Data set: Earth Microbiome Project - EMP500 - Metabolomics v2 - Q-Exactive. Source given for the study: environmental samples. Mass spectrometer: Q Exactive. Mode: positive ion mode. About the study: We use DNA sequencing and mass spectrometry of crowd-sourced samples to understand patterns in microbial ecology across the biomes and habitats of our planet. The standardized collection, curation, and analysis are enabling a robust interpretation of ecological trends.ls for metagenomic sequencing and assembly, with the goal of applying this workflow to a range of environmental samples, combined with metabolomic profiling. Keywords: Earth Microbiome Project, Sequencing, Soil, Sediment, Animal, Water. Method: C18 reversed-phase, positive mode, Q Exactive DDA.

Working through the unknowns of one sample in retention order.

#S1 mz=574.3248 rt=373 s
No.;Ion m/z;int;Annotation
1;57.070;20;C4H9+
2;71.086;19;C5H11+
3;81.070;13;C6H9+
4;83.086;11;C6H11+
5;85.101;12;C6H13+
6;95.086;24;C7H11+
7;109.101;15;C8H13+
8;123.117;11;C9H15+
9;239.236;32;C16H31O+
10;313.273;100;C19H37O3+
ID: Tentatively the lipid SQMG 16:0 (C25H48O11S, [M+NH4]+).

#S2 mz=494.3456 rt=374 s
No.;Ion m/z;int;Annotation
1;72.081;6;C4H10N+
2;174.148;1;
3;325.272;2;
4;391.281;25;C22H40NaO4+
5;407.276;100;C22H40NaO5+ (loss of C4H9NO)
6;435.271;3;
7;494.345;36;C26H49NNaO6+ (precursor)
ID: Best ion formula, uncertain: C26H49NNaO6+. This scan alone may not settle the call.

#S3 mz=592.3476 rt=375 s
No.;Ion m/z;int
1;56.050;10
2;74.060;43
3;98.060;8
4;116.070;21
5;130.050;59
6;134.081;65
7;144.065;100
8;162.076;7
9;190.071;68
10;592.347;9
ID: Formula candidates: C32H50NO9+, score 0.82. Under C32H50NO9+: fragment formulas: 190.071 C7H12NO5+, 162.076 C6H12NO4+. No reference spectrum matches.

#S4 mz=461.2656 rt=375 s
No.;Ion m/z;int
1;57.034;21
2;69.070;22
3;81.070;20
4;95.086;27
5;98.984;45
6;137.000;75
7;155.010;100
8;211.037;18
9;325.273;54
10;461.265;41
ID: Formula candidates: C23H42O7P+, score 0.79. If right, neutral C23H41O7P, [M+H]+. Under C23H42O7P+: fragments: 325.273 C20H37O3+, 211.037 C6H12O6P+, 155.010 C3H8O5P+, 137.000 C3H6O4P+, 98.984 H4O4P+, 95.086 C7H11+, 81.070 C6H9+, 69.070 C5H9+, 57.034 C3H5O+. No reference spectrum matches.

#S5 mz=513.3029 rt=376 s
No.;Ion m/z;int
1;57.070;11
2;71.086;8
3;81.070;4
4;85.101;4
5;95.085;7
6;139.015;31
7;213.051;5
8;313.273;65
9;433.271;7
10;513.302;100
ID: By mass alone: 95.085 C7H11+, 85.101 C6H13+, 81.070 C6H9+, 71.086 C5H11+, 57.070 C4H9+. Formula candidates: C25H46NaO9+, score 0.22. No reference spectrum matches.

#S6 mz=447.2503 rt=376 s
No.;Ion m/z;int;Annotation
1;55.055;22;C4H7+
2;57.034;20;C3H5O+
3;69.070;39;C5H9+
4;83.086;44;C6H11+
5;97.101;33;C7H13+
6;98.984;45;
7;137.000;100;
8;155.010;91;
9;311.258;78;
10;447.249;86;C27H36NaO4+ (precursor)
ID: Best ion formula, uncertain: C27H36NaO4+. This ion alone may not settle the call.

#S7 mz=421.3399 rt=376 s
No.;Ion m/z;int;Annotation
1;74.993;3;
2;95.085;3;C7H11+
3;126.052;56;C4H9NNaO2+
4;224.972;3;
5;296.294;19;C19H38NO+
6;318.277;43;C19H37NNaO+
7;321.940;4;
8;324.147;3;
9;363.334;51;C21H44N2NaO+ (loss of C2H2O2)
10;421.340;100;C23H46N2NaO3+ (precursor)
ID: [M+Na]+ of C23H46N2O3; probably pendecamaine, CCCCCCCCCCCCCCCC(=O)NCCC[N+](C)(C)CC(=O)[O-] or a near isomer.
Candidates for C23H46N2O3 [M+Na]+, with the chance of each: pendecamaine, CCCCCCCCCCCCCCCC(=O)NCCC[N+](C)(C)CC(=O)[O-] 78%; none of these 22%

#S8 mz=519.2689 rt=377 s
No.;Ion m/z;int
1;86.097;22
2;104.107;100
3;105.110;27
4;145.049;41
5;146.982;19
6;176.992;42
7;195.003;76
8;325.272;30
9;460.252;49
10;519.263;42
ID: By mass alone: 145.049 C6H9O4+, 104.107 C5H14NO+, 86.097 C5H12N+. Possible markers: 104.107 (choline), 86.097 (leucine or isoleucine immonium). Formula: undetermined. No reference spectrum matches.

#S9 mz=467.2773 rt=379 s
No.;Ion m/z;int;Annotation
1;57.070;25;C4H9+
2;71.086;23;C5H11+
3;81.070;10;C6H9+
4;83.086;9;C6H11+
5;85.101;17;C6H13+
6;95.085;17;C7H11+
7;98.984;18;H4O4P+
8;109.101;10;C8H13+
9;155.010;55;C3H8O5P+
10;313.273;100;C19H37O3+
ID: Best ion formula, uncertain: C22H44O8P+. Likely class: Glycerophospholipids.

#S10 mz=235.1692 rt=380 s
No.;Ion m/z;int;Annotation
1;57.070;24;C4H9+ (*C(C)(C)C)
2;81.070;1;
3;107.085;1;
4;121.065;1;
5;121.101;1;C9H13+
6;123.044;1;C7H7O2+
7;133.101;1;
8;179.106;30;C11H15O2+ (*c1cc(C=O)cc(C(C)(C)C)c1O)
9;181.076;1;
10;235.169;100;C15H23O2+ (precursor)
ID: [M+H]+ of C15H22O2, probably 3,5-Ditert-butyl-4-hydroxybenzaldehyde, CC(C)(C)c1cc(C=O)cc(C(C)(C)C)c1O.
Candidates for C15H22O2 [M+H]+, with the chance of each: 3,5-Ditert-butyl-4-hydroxybenzaldehyde, CC(C)(C)c1cc(C=O)cc(C(C)(C)C)c1O 88%; 3,5-Di-tert-butylsalicylaldehyde, CC(C)(C)c1cc(C=O)c(O)c(C(C)(C)C)c1 6%; none of these 6%

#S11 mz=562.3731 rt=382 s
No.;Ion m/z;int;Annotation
1;60.081;5;C3H10N+
2;73.029;4;C3H5O2+
3;86.097;4;C5H12N+
4;104.107;100;C5H14NO+
5;132.102;19;C6H14NO2+
6;562.373;25;C32H52NO7+ (precursor)
ID: Tentatively LDGCC 22:6, CCC=CCC=CCC=CCC=CCC=CCC=CCCC(=O)OCC(O)COC(OCC[N+](C)(C)C)C(=O)[O-] or a related isomer (C32H51NO7, [M+H]+). Likely class: Glycerolipids.
Candidates for C32H51NO7 [M+H]+, with the chance of each: LDGCC 22:6, CCC=CCC=CCC=CCC=CCC=CCC=CCCC(=O)OCC(O)COC(OCC[N+](C)(C)C)C(=O)[O-] 66%; CCC=CCC=CCC=CCC=CCC=CCC=CCCC(=O)OC(CO)COC(OCC[N+](C)(C)C)C(=O)[O-] (in silico) 3%; none of these 31%

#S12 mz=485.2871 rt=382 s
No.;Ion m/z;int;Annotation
1;57.070;12;C4H9+
2;71.086;10;C5H11+
3;81.070;5;C6H9+
4;83.086;5;C6H11+
5;85.101;6;C6H13+
6;95.086;7;C7H11+
7;98.984;7;H4O4P+
8;155.010;13;C3H8O5P+
9;313.273;100;C19H37O3+
10;449.266;5;C22H42O7P+ (loss of 2 H2O)
ID: Tentatively the lipid LPG 16:0 (C22H45O9P, [M+H]+).

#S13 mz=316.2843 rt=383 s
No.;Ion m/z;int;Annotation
1;57.070;2;
2;70.065;9;C4H8N+
3;71.086;2;
4;88.076;58;C4H10NO+
5;95.086;1;
6;106.086;100;C4H12NO2+
7;255.232;19;C16H31O2+ (loss of C2H7NO)
8;256.262;1;
9;298.274;3;
10;316.285;13;C18H38NO3+ (precursor)
ID: [M+H]+ of C18H37NO3; probably N,N-bis(2-hydroxyethyl)tetradecanamide, CCCCCCCCCCCCCC(=O)N(CCO)CCO or a near isomer. Likely class: Fatty Acyls.
Candidates for C18H37NO3 [M+H]+, with the chance of each: N,N-bis(2-hydroxyethyl)tetradecanamide, CCCCCCCCCCCCCC(=O)N(CCO)CCO 73%; none of these 27%

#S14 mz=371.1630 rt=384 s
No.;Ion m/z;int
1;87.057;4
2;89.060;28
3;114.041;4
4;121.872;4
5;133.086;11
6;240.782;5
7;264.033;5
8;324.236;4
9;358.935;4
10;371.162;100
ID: By mass alone: 133.086 C6H13O3+, 89.060 C4H9O2+. Possible markers: 133.086 (polyethylene glycol unit), 89.060 (polyethylene glycol unit). Formula: undetermined. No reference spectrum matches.

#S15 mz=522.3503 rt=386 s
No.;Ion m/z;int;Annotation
1;58.066;2;
2;60.081;7;C3H10N+
3;81.070;1;
4;86.096;21;C5H12N+
5;104.107;82;C5H14NO+
6;125.000;6;
7;184.073;100;
8;236.149;5;
9;339.290;2;
10;504.349;3;
ID: Best ion formula, uncertain: C24H54NNaO7P+. This ion alone may not settle the call.

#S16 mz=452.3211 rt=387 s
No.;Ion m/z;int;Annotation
1;89.060;85;C4H9O2+
2;101.096;12;C6H13O+ (*CCOCCCC)
3;107.070;28;C4H11O3+
4;145.122;65;C8H17O2+ (*CCOCCOCCCC)
5;155.070;85;C8H11O3+
6;157.086;14;C8H13O3+
7;163.133;100;C8H19O3+ (*OCCOCCOCCCC)
8;217.107;33;C10H17O5+
9;255.159;15;
10;317.195;39;
ID: [M+NH4]+ of C22H42O8, probably Bis[2-(2-butoxyethoxy)ethyl] hexandioate, CCCCOCCOCCOC(=O)CCCCC(=O)OCCOCCOCCCC.
Candidates for C22H42O8 [M+NH4]+, with the chance of each: Bis[2-(2-butoxyethoxy)ethyl] hexandioate, CCCCOCCOCCOC(=O)CCCCC(=O)OCCOCCOCCCC 70%; none of these 30%

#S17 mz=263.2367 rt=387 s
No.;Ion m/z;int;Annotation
1;67.055;39;C5H7+
2;81.070;65;C6H9+
3;93.070;21;C7H9+
4;95.086;65;C7H11+
5;109.101;50;C8H13+
6;121.101;16;C9H13+
7;123.116;22;C9H15+
8;161.133;17;C12H17+
9;245.226;49;C18H29+ (loss of H2O)
10;263.237;100;C18H31O+ (precursor)
ID: The ion is C18H31O+. Likely class: Fatty Acyls.

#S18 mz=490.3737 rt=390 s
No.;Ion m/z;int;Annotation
1;104.107;100;C5H14NO+
2;132.102;21;C6H14NO2+
3;232.142;8;
4;266.951;7;
5;271.730;8;
6;382.323;8;
7;490.373;36;C26H52NO7+ (precursor)
ID: [M+H]+ of C26H51NO7; probably LDGCC 16:0, CCCCCCCCCCCCCCCC(=O)OCC(O)COC(OCC[N+](C)(C)C)C(=O)[O-] or a near isomer.
Candidates, with the chance of each: LDGCC 16:0, CCCCCCCCCCCCCCCC(=O)OCC(O)COC(OCC[N+](C)(C)C)C(=O)[O-] as [M+H]+ 50%; LDGCC 16:0, CCCCCCCCCCCCCCCC(=O)OCC(O)COC(OCC[N+](C)(C)C)C(=O)O as [M]+ 5%; none of these 45%

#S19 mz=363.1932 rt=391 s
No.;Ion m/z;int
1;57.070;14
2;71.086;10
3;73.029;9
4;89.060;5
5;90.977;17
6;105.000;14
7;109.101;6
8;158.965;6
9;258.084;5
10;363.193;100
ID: The ion is C22H28NaO3+. This ion alone may not settle the call.

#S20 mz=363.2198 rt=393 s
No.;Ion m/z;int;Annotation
1;55.018;14;C3H3O+
2;57.070;54;C4H9+
3;71.086;49;C5H11+
4;73.029;98;C3H5O2+
5;77.006;3;
6;85.101;34;C6H13+
7;99.117;3;
8;105.000;100;C3H5O2S+
9;123.011;3;
10;177.021;17;C6H9O4S+
ID: Best ion formula, uncertain: C18H35O5S+.
Candidates for C18H34O5S [M+H]+, with the chance of each: CCCCCCCCCCCCOC(=O)CCS(=O)CCC(=O)O (in silico) 17%; none of these 83%

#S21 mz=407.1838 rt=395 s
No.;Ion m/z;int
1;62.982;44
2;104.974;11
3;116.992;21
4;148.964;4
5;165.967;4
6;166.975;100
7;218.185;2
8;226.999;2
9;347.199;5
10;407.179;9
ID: Best ion formula, uncertain: C25H27O5+. This scan alone may not settle the call. Some main peaks are unassigned, so the spectrum may be mixed.

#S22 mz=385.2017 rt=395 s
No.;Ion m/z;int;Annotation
1;95.010;6;C3H4NaO2+
2;144.993;37;C3H6NaO3S+
3;263.198;7;C15H28NaO2+
4;313.180;100;C15H30NaO3S+ (loss of C3H4O2)
5;385.201;34;C18H34NaO5S+ (precursor)
ID: Best ion formula, uncertain: C18H34NaO5S+.
Candidates for C18H34O5S [M+Na]+, with the chance of each: CCCCCCCCCCCCOC(=O)CCS(=O)CCC(=O)O (in silico) 13%; none of these 87%

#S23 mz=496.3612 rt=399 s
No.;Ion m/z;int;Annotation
1;71.946;4;
2;73.081;5;
3;81.070;5;C6H9+
4;393.297;100;C22H42NaO4+
5;409.293;51;C22H42NaO5+ (loss of C4H9NO)
6;496.359;36;C26H51NNaO6+ (precursor)
ID: Best ion formula, uncertain: C26H51NNaO6+. This scan alone may not settle the call.

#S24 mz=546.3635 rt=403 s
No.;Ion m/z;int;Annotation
1;56.050;7;C3H6N+
2;74.060;27;C3H8NO+
3;98.060;7;C5H8NO+
4;116.070;18;C5H10NO2+
5;130.050;58;C5H8NO3+
6;134.081;33;C5H12NO3+
7;144.065;100;C6H10NO3+
8;162.837;6;
9;190.071;58;C7H12NO5+
10;313.374;6;
ID: Best ion formula, uncertain: C28H52NO9+.

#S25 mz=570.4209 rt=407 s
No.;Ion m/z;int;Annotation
1;89.060;8;C4H9O2+
2;160.183;7;
3;227.200;100;C14H27O2+
4;383.667;7;
5;417.967;7;
6;467.312;83;
7;472.903;7;
8;475.393;9;
ID: Tentatively CCCCCCCCCCCC(=O)OCCOCCOCCOCCOCCOCCOCCOCCO or a related isomer (C28H56O10, [M+NH4]+).
Candidates for C28H56O10 [M+NH4]+, with the chance of each: CCCCCCCCCCCC(=O)OCCOCCOCCOCCOCCOCCOCCOCCO 53%; none of these 47%

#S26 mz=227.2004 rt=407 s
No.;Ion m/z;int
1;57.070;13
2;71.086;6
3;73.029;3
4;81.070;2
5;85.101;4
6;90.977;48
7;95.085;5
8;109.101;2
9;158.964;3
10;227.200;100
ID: The ion is C14H27O2+.

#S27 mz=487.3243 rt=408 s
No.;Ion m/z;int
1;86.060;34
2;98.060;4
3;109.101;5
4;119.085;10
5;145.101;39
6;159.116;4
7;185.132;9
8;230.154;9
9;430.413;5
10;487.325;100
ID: By mass alone: 145.101 C11H13+, 119.085 C9H11+, 109.101 C8H13+, 98.060 C5H8NO+, 86.060 C4H8NO+. Formula: undetermined. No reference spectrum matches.

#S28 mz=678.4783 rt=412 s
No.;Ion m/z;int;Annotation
1;57.070;19;C4H9+
2;71.086;35;C5H11+
3;85.102;15;C6H13+
4;87.044;20;C4H7O2+
5;89.060;100;C4H9O2+
6;121.065;15;C8H9O+
7;133.086;70;C6H13O3+
8;165.091;11;C10H13O2+
9;247.206;15;C17H27O+
10;291.232;27;C19H31O2+
ID: Tentatively CC(C)CCCCCCc1ccc(OCCOCCOCCOCCOCCOCCOCCOCCOCCOCCO)cc1 or a related isomer (C35H64O11, [M+NH4]+). Likely class: Phenol ethers.
Candidates for C35H64O11 [M+NH4]+, with the chance of each: CCCCCCCCCc1ccc(OCCOCCOCCOCCOCCOCCOCCOCCOCCOCCO)cc1 29%; CCCCCCC(C)(C)c1ccc(OCCOCCOCCOCCOCCOCCOCCOCCOCCOCCO)cc1 14%; CC(C)C(C)CC(C)(C)c1ccc(OCCOCCOCCOCCOCCOCCOCCOCCOCCOCCO)cc1 6%; CC(C)CCCCCCc1ccc(OCCOCCOCCOCCOCCOCCOCCOCCOCCOCCO)cc1 3%; none of these 48%

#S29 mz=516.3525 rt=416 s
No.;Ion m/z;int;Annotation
1;57.070;23;C4H9+
2;71.086;34;C5H11+
3;85.101;20;C6H13+
4;87.044;54;C4H7O2+
5;103.039;100;C4H7O3+
6;121.065;40;C8H9O+
7;131.070;31;C6H11O3+
8;135.080;24;C9H11O+
9;165.091;25;C10H13O2+
10;241.144;15;C13H21O4+
ID: Tentatively CCCCCCCCCc1ccc(OCCOCCOCCOCCOCCOCC(=O)O)cc1 or a related isomer (C27H46O8, [M+NH4]+).
Candidates for C27H46O8 [M+NH4]+, with the chance of each: CCCCCCCCCc1ccc(OCCOCCOCCOCCOCCOCC(=O)O)cc1 42%; CCC(C)CCC(CC)c1ccc(OCCOCCOCCOCCOCCOCC(=O)O)cc1 8%; none of these 50%

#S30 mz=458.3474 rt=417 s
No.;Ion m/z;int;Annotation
1;57.070;23;C4H9+
2;71.086;49;C5H11+
3;85.101;34;C6H13+
4;89.060;100;
5;121.065;80;C8H9O+
6;133.086;61;
7;165.091;49;C10H13O2+
8;209.117;19;C12H17O3+
9;291.231;17;
10;315.180;78;C16H27O6+
ID: Tentatively CCCCCCCCCc1ccc(OCCOCCOCCOCCOCCO)cc1 or a related isomer (C25H44O6, [M+NH4]+). Likely class: Benzene and substituted derivatives.
Candidates for C25H44O6 [M+NH4]+, with the chance of each: CCCCCCC(C)(C)c1ccc(OCCOCCOCCOCCOCCO)cc1 28%; CCCCCCCCCc1ccc(OCCOCCOCCOCCOCCO)cc1 14%; none of these 58%

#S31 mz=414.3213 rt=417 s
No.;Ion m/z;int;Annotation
1;57.070;22;C4H9+
2;71.086;49;C5H11+
3;85.101;30;C6H13+
4;89.060;65;
5;93.070;9;C7H9+
6;121.065;74;C8H9O+
7;133.086;27;
8;165.091;50;C10H13O2+
9;209.117;14;C12H17O3+
10;271.154;100;C14H23O5+
ID: C23H44NO5+; most likely C23H40O5 as [M+NH4]+. No structure assigned.
Candidates for C23H40O5 [M+NH4]+, with the chance of each: CCCCCCC(C)(C)c1ccc(OCCOCCOCCOCCO)cc1 30%; none of these 70%

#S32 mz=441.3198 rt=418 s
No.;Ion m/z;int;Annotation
1;57.070;28;C4H9+
2;71.086;59;C5H11+
3;85.101;29;C6H13+
4;89.060;100;
5;93.070;22;C7H9+
6;119.085;15;C9H11+
7;121.065;83;C8H9O+
8;133.086;57;
9;165.091;46;C10H13O2+
10;315.180;22;C16H27O6+
ID: Tentatively CCCCCCC(C)(C)c1ccc(OCCOCCOCCOCCOCCO)cc1 or a related isomer (C25H44O6, [M+H]+).
Candidates for C25H44O6 [M+H]+, with the chance of each: CCCCCCC(C)(C)c1ccc(OCCOCCOCCOCCOCCO)cc1 18%; CCCCCCCCCc1ccc(OCCOCCOCCOCCOCCO)cc1 13%; none of these 69%

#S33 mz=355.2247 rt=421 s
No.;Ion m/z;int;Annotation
1;54.941;7;
2;71.086;10;C5H11+
3;81.070;11;C6H9+
4;83.086;15;C6H11+
5;95.085;11;C7H11+
6;355.225;100;C21H32NaO3+ (precursor)
ID: Best ion formula, uncertain: C21H32NaO3+.

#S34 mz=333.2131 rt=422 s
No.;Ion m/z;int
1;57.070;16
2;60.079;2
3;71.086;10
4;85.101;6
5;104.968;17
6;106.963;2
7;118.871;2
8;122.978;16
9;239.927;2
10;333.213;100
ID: By mass alone: 85.101 C6H13+, 71.086 C5H11+, 57.070 C4H9+. Formula: undetermined. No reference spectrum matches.
